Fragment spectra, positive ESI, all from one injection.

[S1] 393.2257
mz:81.0700 int:17 "C6H9+"; mz:93.0701 int:13 "C7H9+"; mz:95.0493 int:12 "C6H7O+"; mz:95.0856 int:21 "C7H11+"; mz:99.0442 int:20 "C5H7O2+"; mz:107.0857 int:17 "C8H11+"; mz:109.0651 int:15 "C7H9O+"; mz:109.1015 int:12 "C8H13+"; mz:119.0856 int:13 "C9H11+"; mz:121.1014 int:14 "C9H13+"; mz:123.0803 int:13 "C8H11O+"; mz:125.0964 int:18 "C8H13O+"; mz:149.0964 int:12 "C10H13O+"; mz:167.0706 int:31 "C9H11O3+"; mz:181.0503 int:26 "C9H9O4+"; mz:205.1227 int:12 "C13H17O2+"; mz:291.1591 int:14 "C17H23O4+"; mz:393.2249 int:100 "precursor"
-> Tentative composition C20H34NaO6+. A better scan would help confirm this. Estimated probability 0.73. Elutes at 4.8 min.

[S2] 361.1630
mz:81.0701 int:8 "C6H9+"; mz:93.0701 int:9 "C7H9+"; mz:95.0857 int:10 "C7H11+"; mz:105.0337 int:10 "C7H5O+"; mz:105.0702 int:3 "C8H9+"; mz:107.0856 int:12 "C8H11+"; mz:119.0855 int:3 "C9H11+"; mz:121.0647 int:7 "C8H9O+"; mz:121.1013 int:7 "C9H13+"; mz:123.0806 int:9 "C8H11O+"; mz:125.0962 int:13 "C8H13O+"; mz:133.1014 int:3 "C10H13+"; mz:147.1168 int:7 "C11H15+"; mz:149.0599 int:33 "C9H9O2+"; mz:149.0965 int:8 "C10H13O+"; mz:157.1015 int:3 "C12H13+"; mz:209.1176 int:4 "C12H17O3+"; mz:361.1627 int:100 "precursor"
-> Tentative composition C18H26NaO6+. A better scan would help confirm this. Estimated probability 0.77. Elutes at 4.9 min.

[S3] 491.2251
mz:81.0702 int:30 "C6H9+"; mz:93.0702 int:14 "C7H9+"; mz:95.0856 int:32 "C7H11+"; mz:99.0443 int:15 "C5H7O2+"; mz:105.0340 int:13 "C7H5O+"; mz:105.0699 int:24 "C8H9+"; mz:107.0856 int:34 "C8H11+"; mz:109.1013 int:33 "C8H13+"; mz:121.1013 int:30 "C9H13+"; mz:123.0803 int:13 "C8H11O+"; mz:125.0961 int:33 "C8H13O+"; mz:133.1014 int:31 "C10H13+"; mz:135.0807 int:15 "C9H11O+"; mz:149.0599 int:84 "C9H9O2+"; mz:163.1119 int:16 "C11H15O+"; mz:175.1115 int:13 "C12H15O+"; mz:290.2120 int:16; mz:491.2270 int:100 "precursor"
-> Tentative composition C24H36NaO9+. This ion alone may not settle the call. Estimated probability 0.70. Elutes at 4.9 min.

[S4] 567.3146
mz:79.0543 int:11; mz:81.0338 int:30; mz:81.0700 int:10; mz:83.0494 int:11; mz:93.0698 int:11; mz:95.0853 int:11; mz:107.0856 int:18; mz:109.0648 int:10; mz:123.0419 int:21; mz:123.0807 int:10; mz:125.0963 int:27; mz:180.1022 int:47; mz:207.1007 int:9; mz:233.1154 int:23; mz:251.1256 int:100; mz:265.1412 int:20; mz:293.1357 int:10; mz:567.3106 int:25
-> Fragments with one fitting formula: 125.0963 C8H13O+, 123.0807 C8H11O+, 109.0648 C7H9O+, 107.0856 C8H11+, 95.0853 C7H11+, 93.0698 C7H9+, 83.0494 C5H7O+, 81.0700 C6H9+, 81.0338 C5H5O+, 79.0543 C6H7+. Elutes at 4.8 min.

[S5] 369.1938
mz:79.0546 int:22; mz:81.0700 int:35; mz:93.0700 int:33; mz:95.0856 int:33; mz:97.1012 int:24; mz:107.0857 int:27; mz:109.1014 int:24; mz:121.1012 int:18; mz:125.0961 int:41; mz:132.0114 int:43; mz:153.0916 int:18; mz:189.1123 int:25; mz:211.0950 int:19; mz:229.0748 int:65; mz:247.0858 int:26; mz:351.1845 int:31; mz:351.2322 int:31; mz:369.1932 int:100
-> Ranked ion formulas (unconfirmed): C17H29N4O3S+, score 0.26. Mass differences fit H2O to 351.1845. Fragments with one fitting formula: 153.0916 C9H13O2+, 121.1012 C9H13+, 109.1014 C8H13+, 107.0857 C8H11+, 97.1012 C7H13+, 95.0856 C7H11+, 93.0700 C7H9+, 81.0700 C6H9+, 79.0546 C6H7+. Elutes at 4.8 min.

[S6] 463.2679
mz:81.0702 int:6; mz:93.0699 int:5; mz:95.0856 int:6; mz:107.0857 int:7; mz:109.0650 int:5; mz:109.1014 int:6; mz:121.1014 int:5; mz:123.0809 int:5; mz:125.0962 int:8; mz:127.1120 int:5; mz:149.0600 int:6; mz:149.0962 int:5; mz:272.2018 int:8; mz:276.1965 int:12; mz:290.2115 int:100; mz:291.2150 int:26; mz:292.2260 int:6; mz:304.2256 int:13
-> Tentative composition C24H40NaO7+. This ion alone may not settle the call. Elutes at 4.9 min.

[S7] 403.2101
mz:55.0548 int:4 "C4H7+"; mz:81.0701 int:12 "C6H9+"; mz:93.0700 int:7 "C7H9+"; mz:95.0857 int:12 "C7H11+"; mz:97.0652 int:4 "C6H9O+"; mz:97.1014 int:9 "C7H13+"; mz:99.0443 int:4 "C5H7O2+"; mz:107.0857 int:8 "C8H11+"; mz:109.0651 int:4 "C7H9O+"; mz:109.1016 int:4 "C8H13+"; mz:111.0807 int:7 "C7H11O+"; mz:123.0808 int:9 "C8H11O+"; mz:125.0965 int:9 "C8H13O+"; mz:145.1012 int:4 "C11H13+"; mz:149.0966 int:5 "C10H13O+"; mz:151.0751 int:4 "C9H11O2+"; mz:261.1118 int:4 "C15H17O4+"; mz:403.2099 int:100 "precursor"
-> Tentative composition C21H32NaO6+. A better scan would help confirm this. Estimated probability 0.79. Elutes at 4.9 min.

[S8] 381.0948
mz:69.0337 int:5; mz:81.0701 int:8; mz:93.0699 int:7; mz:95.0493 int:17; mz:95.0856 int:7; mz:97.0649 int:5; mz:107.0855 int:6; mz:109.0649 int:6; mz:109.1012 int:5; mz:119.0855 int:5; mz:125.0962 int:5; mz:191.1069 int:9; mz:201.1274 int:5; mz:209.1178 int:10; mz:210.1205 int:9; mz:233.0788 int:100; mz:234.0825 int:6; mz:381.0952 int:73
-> Ranked ion formulas (unconfirmed): C19H18NaO7+, score 0.35. Fragments with one fitting formula: 125.0962 C8H13O+, 109.1012 C8H13+, 109.0649 C7H9O+, 107.0855 C8H11+, 95.0856 C7H11+, 95.0493 C6H7O+, 93.0699 C7H9+, 81.0701 C6H9+. Elutes at 4.8 min.

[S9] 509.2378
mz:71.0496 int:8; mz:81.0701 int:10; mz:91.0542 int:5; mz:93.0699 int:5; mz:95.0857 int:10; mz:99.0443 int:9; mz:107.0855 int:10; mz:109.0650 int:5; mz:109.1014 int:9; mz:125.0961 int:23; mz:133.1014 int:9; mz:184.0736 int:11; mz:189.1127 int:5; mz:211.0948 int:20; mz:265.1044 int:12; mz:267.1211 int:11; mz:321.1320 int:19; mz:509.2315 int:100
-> Fragments with one fitting formula: 133.1014 C10H13+, 125.0961 C8H13O+, 109.1014 C8H13+, 109.0650 C7H9O+, 107.0855 C8H11+, 99.0443 C5H7O2+, 95.0857 C7H11+, 93.0699 C7H9+, 91.0542 C7H7+, 81.0701 C6H9+, 71.0496 C4H7O+. Commonly read as 91.0542 (benzyl or tropylium), though other structures fit. Elutes at 4.8 min.

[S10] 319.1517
mz:81.0701 int:2 "C6H9+"; mz:93.0700 int:2 "C7H9+"; mz:95.0854 int:2 "C7H11+"; mz:107.0856 int:2 "C8H11+"; mz:109.0652 int:2 "C7H9O+"; mz:119.0860 int:2 "C9H11+"; mz:125.0962 int:1 "C8H13O+"; mz:145.1015 int:2 "C11H13+"; mz:149.0964 int:2 "C10H13O+"; mz:171.1171 int:2 "C13H15+"; mz:175.1125 int:1 "C12H15O+"; mz:197.1150 int:11 "C9H18NaO3+"; mz:255.1750 int:1; mz:273.1856 int:2; mz:274.2161 int:3; mz:277.1411 int:3 "C14H22NaO4+ loss of C2H2O"; mz:301.1784 int:2; mz:319.1522 int:100 "precursor"
-> Likely formula C16H24O5 ([M+Na]+, ion C16H24NaO5+). Estimated probability 0.75. Elutes at 4.8 min.

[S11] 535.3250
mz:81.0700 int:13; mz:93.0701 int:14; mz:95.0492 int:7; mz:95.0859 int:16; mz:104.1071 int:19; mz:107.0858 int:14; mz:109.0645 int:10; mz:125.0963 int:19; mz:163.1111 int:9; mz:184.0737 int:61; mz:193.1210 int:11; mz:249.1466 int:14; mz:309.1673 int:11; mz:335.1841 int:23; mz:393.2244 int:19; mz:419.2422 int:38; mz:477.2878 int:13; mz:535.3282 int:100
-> Fragments with one fitting formula: 125.0963 C8H13O+, 107.0858 C8H11+, 104.1071 C5H14NO+, 95.0859 C7H11+, 95.0492 C6H7O+, 93.0701 C7H9+, 81.0700 C6H9+. Commonly read as 104.1071 (choline), though other structures fit. Elutes at 5.0 min.

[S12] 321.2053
mz:67.0547 int:13 "C5H7+"; mz:81.0702 int:17 "C6H9+"; mz:83.0493 int:7 "C5H7O+"; mz:93.0702 int:16 "C7H9+"; mz:95.0494 int:14 "C6H7O+"; mz:95.0856 int:20 "C7H11+"; mz:97.0647 int:7 "C6H9O+"; mz:107.0856 int:18 "C8H11+"; mz:109.0652 int:13 "C7H9O+"; mz:119.0860 int:14 "C9H11+"; mz:125.0963 int:12 "C8H13O+"; mz:135.0809 int:14 "C9H11O+"; mz:149.0959 int:7 "C10H13O+"; mz:151.1118 int:7 "C10H15O+"; mz:211.0941 int:6; mz:302.2485 int:29; mz:303.1948 int:12 "C19H27O3+ loss of H2O"; mz:321.2046 int:100 "precursor"
-> The ion is C19H29O4+. Estimated probability 0.94. Elutes at 4.9 min.

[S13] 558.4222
mz:57.0341 int:8 "C3H5O+"; mz:59.0497 int:100 "C3H7O+"; mz:95.0858 int:3; mz:99.0804 int:2; mz:115.0757 int:4 "C6H11O2+"; mz:117.0911 int:34 "C6H13O2+"; mz:125.0966 int:3; mz:175.1332 int:11 "C9H19O3+"; mz:233.1755 int:3; mz:447.3486 int:3
-> [M+NH4]+ of C27H56O10, probably PPG (9), CC(O)COC(C)COC(C)COC(C)COC(C)COC(C)COC(C)COC(C)COC(C)CO. Estimated probability 0.90. Elutes at 4.9 min.
Possible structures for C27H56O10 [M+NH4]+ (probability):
- PPG (9), CC(O)COC(C)COC(C)COC(C)COC(C)COC(C)COC(C)COC(C)COC(C)CO, p=0.90
- something else, p=0.10

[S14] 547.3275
mz:55.0547 int:4; mz:59.0495 int:5 "C3H7O+"; mz:86.0967 int:5 "C5H12N+"; mz:89.0601 int:4; mz:93.0700 int:10 "C7H9+"; mz:95.0491 int:4 "C6H7O+"; mz:95.0856 int:10 "C7H11+"; mz:97.0650 int:4; mz:104.1071 int:16 "C5H14NO+"; mz:107.0853 int:4 "C8H11+"; mz:123.0803 int:10 "C8H11O+"; mz:125.0964 int:12 "C8H13O+"; mz:184.0740 int:22; mz:255.1497 int:98 "C16H19N2O+"; mz:256.1533 int:12; mz:362.2255 int:5; mz:422.2444 int:100 "C25H32N3O3+"; mz:423.2470 int:14
-> Likely formula C32H42N4O4 ([M+H]+, ion C32H43N4O4+). A better scan would help confirm this. Estimated probability 0.74. Elutes at 4.8 min.

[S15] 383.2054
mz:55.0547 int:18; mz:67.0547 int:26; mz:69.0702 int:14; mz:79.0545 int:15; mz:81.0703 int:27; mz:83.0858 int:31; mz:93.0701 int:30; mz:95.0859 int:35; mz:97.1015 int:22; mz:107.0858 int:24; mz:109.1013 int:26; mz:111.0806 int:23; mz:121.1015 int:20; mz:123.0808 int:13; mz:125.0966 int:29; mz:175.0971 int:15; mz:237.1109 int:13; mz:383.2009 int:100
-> Ranked ion formulas (unconfirmed): C14H32N4O6P+, score 0.08. Fragments with one fitting formula: 125.0966 C8H13O+, 123.0808 C8H11O+, 121.1015 C9H13+, 111.0806 C7H11O+, 109.1013 C8H13+, 107.0858 C8H11+, 97.1015 C7H13+, 95.0859 C7H11+, 93.0701 C7H9+, 83.0858 C6H11+, 81.0703 C6H9+, 79.0545 C6H7+, 69.0702 C5H9+, 67.0547 C5H7+, 55.0547 C4H7+. Elutes at 4.8 min.

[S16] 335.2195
mz:67.0547 int:1 "C5H7+"; mz:71.0859 int:1 "C5H11+"; mz:79.0545 int:1 "C6H7+"; mz:81.0702 int:2 "C6H9+"; mz:93.0701 int:2 "C7H9+"; mz:95.0858 int:2 "C7H11+"; mz:105.0702 int:1 "C8H9+"; mz:107.0859 int:1 "C8H11+"; mz:109.1015 int:1 "C8H13+"; mz:111.0810 int:1 "C7H11O+"; mz:119.0856 int:1 "C9H11+"; mz:125.0964 int:2 "C8H13O+"; mz:131.0861 int:1 "C10H11+"; mz:149.0965 int:1 "C10H13O+"; mz:151.1124 int:1 "C10H15O+"; mz:317.1749 int:1; mz:317.2087 int:7 "C18H30NaO3+ loss of H2O"; mz:335.2201 int:100 "precursor"
-> Tentative composition C18H32NaO4+. This ion alone may not settle the call. Estimated probability 0.58. Elutes at 4.9 min.

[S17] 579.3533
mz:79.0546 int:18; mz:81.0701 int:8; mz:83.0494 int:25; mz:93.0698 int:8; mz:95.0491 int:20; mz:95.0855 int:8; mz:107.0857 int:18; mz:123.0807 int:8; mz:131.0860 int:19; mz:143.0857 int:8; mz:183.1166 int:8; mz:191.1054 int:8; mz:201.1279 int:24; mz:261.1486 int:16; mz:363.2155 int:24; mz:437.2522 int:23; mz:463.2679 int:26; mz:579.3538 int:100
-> Ranked ion formulas (unconfirmed): C32H51O9+, score 0.84. Under C32H51O9+: assigned ions: 463.2679 C26H39O7+, 437.2522 C24H37O7+, 363.2155 C21H31O5+, 261.1486 C16H21O3+, 201.1279 C14H17O+, 183.1166 C14H15+, 143.0857 C11H11+, 131.0860 C10H11+, 123.0807 C8H11O+, 107.0857 C8H11+, 95.0855 C7H11+, 95.0491 C6H7O+, 93.0698 C7H9+, 83.0494 C5H7O+, 81.0701 C6H9+, 79.0546 C6H7+. Elutes at 4.8 min.

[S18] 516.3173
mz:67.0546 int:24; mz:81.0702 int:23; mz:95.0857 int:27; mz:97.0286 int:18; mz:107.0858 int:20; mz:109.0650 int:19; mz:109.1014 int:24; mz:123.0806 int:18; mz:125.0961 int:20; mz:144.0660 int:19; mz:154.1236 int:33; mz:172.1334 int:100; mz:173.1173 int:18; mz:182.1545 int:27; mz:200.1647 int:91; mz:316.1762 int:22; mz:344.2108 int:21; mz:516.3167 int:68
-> Ranked ion formulas (unconfirmed): C26H46NO9+, score 0.77. Under C26H46NO9+: main product ions: 316.1762 C15H26NO6+, 200.1647 C11H22NO2+, 182.1545 C11H20NO+, 173.1173 C9H17O3+, 172.1334 C9H18NO2+, 154.1236 C9H16NO+, 144.0660 C6H10NO3+, 125.0961 C8H13O+, 123.0806 C8H11O+, 109.1014 C8H13+, 109.0650 C7H9O+, 107.0858 C8H11+, 97.0286 C5H5O2+, 95.0857 C7H11+, 81.0702 C6H9+, 67.0546 C5H7+. Elutes at 4.8 min.

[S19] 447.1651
mz:81.0701 int:6 "C6H9+"; mz:89.0599 int:17 "C4H9O2+"; mz:93.0701 int:4 "C7H9+"; mz:95.0857 int:6 "C7H11+"; mz:105.0336 int:18 "C7H5O+"; mz:107.0856 int:4 "C8H11+"; mz:109.1015 int:2; mz:121.1013 int:5 "C9H13+"; mz:125.0961 int:4 "C8H13O+"; mz:133.1014 int:2; mz:135.1173 int:3; mz:149.0236 int:40 "C8H5O3+"; mz:149.0600 int:100 "C9H9O2+"; mz:150.0638 int:5; mz:170.1178 int:7; mz:193.0860 int:11 "C11H13O3+"; mz:276.1967 int:7; mz:322.2010 int:4
-> Tentative composition C23H27O9+. Estimated probability 0.60. Elutes at 4.9 min.

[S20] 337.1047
mz:71.0493 int:3 "C4H7O+"; mz:81.0699 int:6 "C6H9+"; mz:95.0856 int:7 "C7H11+"; mz:99.0806 int:3 "C6H11O+"; mz:105.0699 int:4 "C8H9+"; mz:107.0854 int:8 "C8H11+"; mz:109.0647 int:3 "C7H9O+"; mz:109.1019 int:4 "C8H13+"; mz:119.0855 int:2 "C9H11+"; mz:121.1013 int:2 "C9H13+"; mz:123.0808 int:5 "C8H11O+"; mz:125.0962 int:8 "C8H13O+"; mz:149.0961 int:6 "C10H13O+"; mz:165.1391 int:9; mz:167.1068 int:6 "C10H15O2+"; mz:318.2085 int:2; mz:318.2422 int:3; mz:337.1049 int:100 "precursor"
-> Tentative composition C18H18NaO5+. A better scan would help confirm this. Estimated probability 0.84. Elutes at 4.8 min.

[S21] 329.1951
mz:55.0547 int:27 "C4H7+"; mz:57.0704 int:29 "C4H9+"; mz:67.0546 int:36 "C5H7+"; mz:79.0545 int:27 "C6H7+"; mz:81.0700 int:39 "C6H9+"; mz:83.0855 int:25 "C6H11+"; mz:85.0651 int:31 "C5H9O+"; mz:95.0856 int:100 "C7H11+"; mz:97.1014 int:70 "C7H13+"; mz:107.0856 int:43 "C8H11+"; mz:109.1015 int:22 "C8H13+"; mz:121.1015 int:22 "C9H13+"; mz:123.0806 int:22 "C8H11O+"; mz:125.0963 int:77 "C8H13O+"; mz:141.0914 int:22 "C8H13O2+"; mz:189.1124 int:77 "C9H17O4+"; mz:268.1217 int:29; mz:298.1313 int:37
-> Likely formula C17H28O6 ([M+H]+, ion C17H29O6+). Estimated probability 0.77. Elutes at 4.8 min.

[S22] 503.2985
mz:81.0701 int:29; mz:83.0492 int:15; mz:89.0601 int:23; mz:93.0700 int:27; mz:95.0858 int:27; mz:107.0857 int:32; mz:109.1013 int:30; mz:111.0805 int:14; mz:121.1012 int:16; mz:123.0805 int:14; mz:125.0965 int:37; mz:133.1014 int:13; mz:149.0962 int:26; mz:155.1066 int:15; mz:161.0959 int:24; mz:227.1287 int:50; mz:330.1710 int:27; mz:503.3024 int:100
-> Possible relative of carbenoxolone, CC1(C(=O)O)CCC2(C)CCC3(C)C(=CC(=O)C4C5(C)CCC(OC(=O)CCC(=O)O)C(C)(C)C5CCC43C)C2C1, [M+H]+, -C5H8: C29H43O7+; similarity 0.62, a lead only. Ranked ion formulas (unconfirmed): C29H43O7+, score 0.21; C27H44NaO7+, score 0.13. Fragments with one fitting formula: 149.0962 C10H13O+, 133.1014 C10H13+, 125.0965 C8H13O+, 123.0805 C8H11O+, 121.1012 C9H13+, 111.0805 C7H11O+, 109.1013 C8H13+, 107.0857 C8H11+, 95.0858 C7H11+, 93.0700 C7H9+, 89.0601 C4H9O2+, 83.0492 C5H7O+, 81.0701 C6H9+. Commonly read as 89.0601 (polyethylene glycol unit), though other structures fit. Elutes at 4.8 min.

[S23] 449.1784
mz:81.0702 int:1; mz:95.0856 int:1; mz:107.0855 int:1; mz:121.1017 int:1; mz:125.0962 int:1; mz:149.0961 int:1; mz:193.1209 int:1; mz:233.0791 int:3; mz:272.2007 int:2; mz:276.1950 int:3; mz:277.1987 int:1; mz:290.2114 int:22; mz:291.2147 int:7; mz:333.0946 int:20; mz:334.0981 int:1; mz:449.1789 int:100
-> Tentative composition C21H30NaO9+. A better scan would help confirm this. Elutes at 4.8 min.

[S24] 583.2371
mz:79.0545 int:19 "C6H7+"; mz:93.0700 int:20 "C7H9+"; mz:95.0493 int:56 "C6H7O+"; mz:105.0702 int:23 "C8H9+"; mz:117.0702 int:38 "C9H9+"; mz:121.0648 int:17 "C8H9O+"; mz:131.0857 int:19 "C10H11+"; mz:143.0857 int:100 "C11H11+"; mz:157.1016 int:19 "C12H13+"; mz:159.1172 int:22 "C12H15+"; mz:183.1172 int:22 "C14H15+"; mz:201.1275 int:51 "C14H17O+"; mz:283.1310 int:17 "C16H20NaO3+"; mz:343.1519 int:19 "C18H24NaO5+"; mz:403.1738 int:34 "C20H28NaO7+"; mz:463.1932 int:33 "C22H32NaO9+"; mz:523.2151 int:67 "C24H36NaO11+ loss of C2H4O2"; mz:583.2357 int:66 "precursor"
-> Tentative composition C26H40NaO13+. Estimated probability 0.74. Elutes at 4.7 min.

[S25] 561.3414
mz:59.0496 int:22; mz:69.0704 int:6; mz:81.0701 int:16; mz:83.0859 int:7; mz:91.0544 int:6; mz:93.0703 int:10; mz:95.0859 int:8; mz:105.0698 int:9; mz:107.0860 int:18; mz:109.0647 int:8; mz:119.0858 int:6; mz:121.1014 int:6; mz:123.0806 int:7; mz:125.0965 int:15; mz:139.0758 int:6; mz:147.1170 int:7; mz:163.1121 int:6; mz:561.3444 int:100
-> Fragments with one fitting formula: 163.1121 C11H15O+, 147.1170 C11H15+, 125.0965 C8H13O+, 123.0806 C8H11O+, 121.1014 C9H13+, 119.0858 C9H11+, 107.0860 C8H11+, 105.0698 C8H9+, 95.0859 C7H11+, 93.0703 C7H9+, 91.0544 C7H7+, 83.0859 C6H11+, 81.0701 C6H9+, 69.0704 C5H9+, 59.0496 C3H7O+. Commonly read as 91.0544 (benzyl or tropylium), though other structures fit. Elutes at 4.9 min.

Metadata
Species: Homo sapiens
Instrument: Q Exactive
Swab type: S3
Method: C18 RP-UHPLC Q Exactive positive
Material: feces
Extract: 50% ethanol
Study: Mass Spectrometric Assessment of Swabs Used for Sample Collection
Keywords: Swab, metabolomics, GNPS, feces
MassIVE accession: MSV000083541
